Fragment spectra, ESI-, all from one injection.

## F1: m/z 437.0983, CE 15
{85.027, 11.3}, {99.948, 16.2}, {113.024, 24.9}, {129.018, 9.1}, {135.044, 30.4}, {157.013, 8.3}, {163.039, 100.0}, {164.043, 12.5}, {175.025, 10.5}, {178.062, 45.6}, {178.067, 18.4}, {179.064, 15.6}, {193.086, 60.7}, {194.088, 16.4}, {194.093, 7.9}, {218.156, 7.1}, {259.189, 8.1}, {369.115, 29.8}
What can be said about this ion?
Not annotated. Elutes at 346 s.

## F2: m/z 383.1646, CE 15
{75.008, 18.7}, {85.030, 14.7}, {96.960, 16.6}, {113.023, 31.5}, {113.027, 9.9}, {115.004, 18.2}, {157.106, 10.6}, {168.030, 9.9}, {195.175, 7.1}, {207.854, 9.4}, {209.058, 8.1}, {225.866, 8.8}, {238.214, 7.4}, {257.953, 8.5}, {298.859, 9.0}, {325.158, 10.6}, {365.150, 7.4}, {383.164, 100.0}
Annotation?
No confident match or formula. Elutes at 349 s.

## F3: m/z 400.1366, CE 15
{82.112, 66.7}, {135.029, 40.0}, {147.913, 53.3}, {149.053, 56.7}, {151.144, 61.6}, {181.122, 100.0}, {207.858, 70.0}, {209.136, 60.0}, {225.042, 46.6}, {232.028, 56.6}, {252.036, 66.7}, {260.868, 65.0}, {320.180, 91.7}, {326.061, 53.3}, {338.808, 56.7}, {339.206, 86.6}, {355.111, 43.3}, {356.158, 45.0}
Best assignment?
Precursor loses SO3 to 320.180. Elutes at 352 s.

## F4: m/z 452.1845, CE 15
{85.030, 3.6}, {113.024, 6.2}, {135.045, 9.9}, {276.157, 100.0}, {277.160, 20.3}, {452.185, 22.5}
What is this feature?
Formula candidates: C21H30N3O6S- 0.19. Elutes at 357 s.

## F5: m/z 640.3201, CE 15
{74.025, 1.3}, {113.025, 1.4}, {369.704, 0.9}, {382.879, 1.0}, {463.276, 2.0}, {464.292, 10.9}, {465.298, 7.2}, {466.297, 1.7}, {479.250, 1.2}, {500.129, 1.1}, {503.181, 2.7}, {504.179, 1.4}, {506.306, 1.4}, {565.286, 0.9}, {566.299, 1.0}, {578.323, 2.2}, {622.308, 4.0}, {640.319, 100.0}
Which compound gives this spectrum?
Precursor loses H2O to 622.308, C6H8O6 to 464.292. Elutes at 357 s.

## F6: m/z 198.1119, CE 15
{71.014, 16.2} "C3H3O2- loss of C7H13NO", {99.008, 100.0} "C4H3O3- loss of C6H13N", {99.085, 3.9}, {117.033, 4.5}, {173.024, 5.7}
Annotation?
Likely formula C10H17NO3 ([M-H]-, ion C10H16NO3-). This scan alone may not settle the call. Elutes at 358 s.

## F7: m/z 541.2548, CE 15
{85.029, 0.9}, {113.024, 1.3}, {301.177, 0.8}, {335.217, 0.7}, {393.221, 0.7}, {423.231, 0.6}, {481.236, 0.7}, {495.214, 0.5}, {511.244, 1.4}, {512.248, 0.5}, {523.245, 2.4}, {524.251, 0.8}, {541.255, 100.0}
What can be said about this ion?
Formula candidates: C29H37N2O8- 0.71. Top candidate: [M-H]- of C29H38N2O8. Assuming C29H37N2O8-: assigned ions: 523.245 C29H35N2O7-, 511.244 C28H35N2O7-, 495.214 C27H31N2O7-, 481.236 C27H33N2O6-, 423.231 C25H31N2O4-, 301.177 C14H25N2O5-, 113.024 C5H5O3-, 85.029 C4H5O2-. Precursor loses H2O to 523.245, CH2O to 511.244, C2H6O to 495.214, C2H4O2 to 481.236. Elutes at 362 s.

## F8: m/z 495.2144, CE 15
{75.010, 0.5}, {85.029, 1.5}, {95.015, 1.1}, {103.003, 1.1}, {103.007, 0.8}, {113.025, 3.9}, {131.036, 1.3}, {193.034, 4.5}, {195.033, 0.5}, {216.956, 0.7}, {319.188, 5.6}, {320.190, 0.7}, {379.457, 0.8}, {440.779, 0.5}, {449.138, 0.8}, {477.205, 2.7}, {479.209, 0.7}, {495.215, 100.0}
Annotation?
Formula candidates: C24H35N2O7S- 0.17. Precursor loses H2O to 477.205. Elutes at 362 s.

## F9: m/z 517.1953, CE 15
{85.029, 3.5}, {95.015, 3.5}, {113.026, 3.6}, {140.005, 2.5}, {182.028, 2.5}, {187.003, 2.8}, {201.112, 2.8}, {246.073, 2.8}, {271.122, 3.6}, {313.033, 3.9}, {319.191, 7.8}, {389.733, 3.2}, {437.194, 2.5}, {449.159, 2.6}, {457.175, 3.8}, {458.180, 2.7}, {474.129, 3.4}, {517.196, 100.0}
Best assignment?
Formula candidates: C27H28F3N2O5- 0.08. Precursor loses C2H4O2 to 457.175. Elutes at 363 s.

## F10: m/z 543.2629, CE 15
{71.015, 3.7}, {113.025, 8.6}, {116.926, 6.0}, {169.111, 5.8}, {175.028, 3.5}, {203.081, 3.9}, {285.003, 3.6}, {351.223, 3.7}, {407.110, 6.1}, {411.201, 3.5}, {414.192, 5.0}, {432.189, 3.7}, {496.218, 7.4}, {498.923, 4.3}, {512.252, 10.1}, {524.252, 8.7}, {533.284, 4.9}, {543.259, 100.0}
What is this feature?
Tentative composition C27H41O11-. The selected precursor is its M+2 isotope peak. Elutes at 364 s.

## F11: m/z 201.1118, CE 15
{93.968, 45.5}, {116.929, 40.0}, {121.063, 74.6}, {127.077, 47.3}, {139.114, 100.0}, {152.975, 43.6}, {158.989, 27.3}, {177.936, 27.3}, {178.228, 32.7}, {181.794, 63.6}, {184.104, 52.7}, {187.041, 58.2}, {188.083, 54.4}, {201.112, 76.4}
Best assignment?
Composition C10H17O4-; not identified further. This scan alone may not settle the call. Some main peaks are unassigned, so the spectrum may be mixed. Elutes at 365 s.

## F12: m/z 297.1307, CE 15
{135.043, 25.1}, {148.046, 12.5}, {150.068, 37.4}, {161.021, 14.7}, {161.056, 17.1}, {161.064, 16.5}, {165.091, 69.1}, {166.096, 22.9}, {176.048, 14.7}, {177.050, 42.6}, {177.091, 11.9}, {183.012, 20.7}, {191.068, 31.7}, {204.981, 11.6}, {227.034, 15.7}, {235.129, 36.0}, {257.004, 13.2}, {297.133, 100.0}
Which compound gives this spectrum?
Not annotated. Elutes at 366 s.

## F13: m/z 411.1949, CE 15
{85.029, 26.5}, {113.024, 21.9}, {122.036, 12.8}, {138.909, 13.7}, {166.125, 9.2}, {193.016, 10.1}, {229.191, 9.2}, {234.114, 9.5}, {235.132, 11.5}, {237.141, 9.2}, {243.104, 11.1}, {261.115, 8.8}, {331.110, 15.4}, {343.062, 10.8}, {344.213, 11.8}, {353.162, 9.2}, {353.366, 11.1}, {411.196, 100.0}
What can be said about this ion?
Unassigned. Elutes at 372 s.

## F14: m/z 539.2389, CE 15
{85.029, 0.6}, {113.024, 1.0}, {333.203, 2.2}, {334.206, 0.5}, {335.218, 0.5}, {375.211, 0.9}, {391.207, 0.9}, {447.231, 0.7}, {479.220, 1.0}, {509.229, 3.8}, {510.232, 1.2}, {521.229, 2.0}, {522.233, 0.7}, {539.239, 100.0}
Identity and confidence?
Precursor loses H2O to 521.229, CH2O to 509.229, C2H4O2 to 479.220. Elutes at 374 s.

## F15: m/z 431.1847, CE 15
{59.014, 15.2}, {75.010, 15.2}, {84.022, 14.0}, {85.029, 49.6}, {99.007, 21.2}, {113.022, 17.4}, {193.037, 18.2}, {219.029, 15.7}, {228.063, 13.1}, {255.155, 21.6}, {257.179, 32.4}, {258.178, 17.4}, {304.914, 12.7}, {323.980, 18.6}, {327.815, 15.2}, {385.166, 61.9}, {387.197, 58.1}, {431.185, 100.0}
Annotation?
Precursor loses CO2 to 387.197, C6H8O6 to 255.155. Elutes at 375 s.

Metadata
MS platform: Waters SYNAPT G2-S
